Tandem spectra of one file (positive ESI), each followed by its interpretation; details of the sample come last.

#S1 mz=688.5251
688.5185 100% precursor; 521.3416 33%; 503.3076 21% C22H47O12+; 133.0853 5% C6H13O3+; 184.0725 4% C9H12O4+•
177.1108 4% C8H17O4+; 671.4913 2% C34H71O12+ (NH3 lost); 185.0754 1%; 221.1374 1%; 459.2777 1%
89.0600 1%; 686.3230 1%; 415.2493 1%
Assignment: Best ion formula, uncertain: C34H74NO12+. This scan alone may not settle the call. It comes off at 86 s.
Candidates for C34H70O12 [M+NH4]+, with the chance of each: CCCCCCCCCCCCOCCOCCOCCOCCOCCOCCOCCOCCOCCOCCOCCO, p=0.27; none of these, p=0.73

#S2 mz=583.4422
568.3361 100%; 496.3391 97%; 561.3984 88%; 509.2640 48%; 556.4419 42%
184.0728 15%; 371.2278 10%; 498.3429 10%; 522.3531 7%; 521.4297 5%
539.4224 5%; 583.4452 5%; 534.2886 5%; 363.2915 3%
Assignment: The ion is C30H63O10+. Another ion of the same compound would help confirm this. Much of the strong signal is not assigned to this ion. It comes off at 93 s.

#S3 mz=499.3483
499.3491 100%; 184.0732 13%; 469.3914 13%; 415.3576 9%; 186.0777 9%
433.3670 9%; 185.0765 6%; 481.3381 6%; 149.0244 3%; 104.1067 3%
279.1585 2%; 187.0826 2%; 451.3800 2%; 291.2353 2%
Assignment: Neutral losses: H2O to 481.3381. By mass alone: 104.1067 C5H14NO+. It comes off at 92 s.

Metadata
Sample: method: QTOF positive mode; run type: pooled QC
Title: Metabolomics Workbench ST000681 - GNPS - Retinal tissue knockout to study efflux of cholesterol (AGCA1/G1 double KO - TY and LysM cre)
Tags: Metabolomics Workbench, ST000681, MS analysis
MassIVE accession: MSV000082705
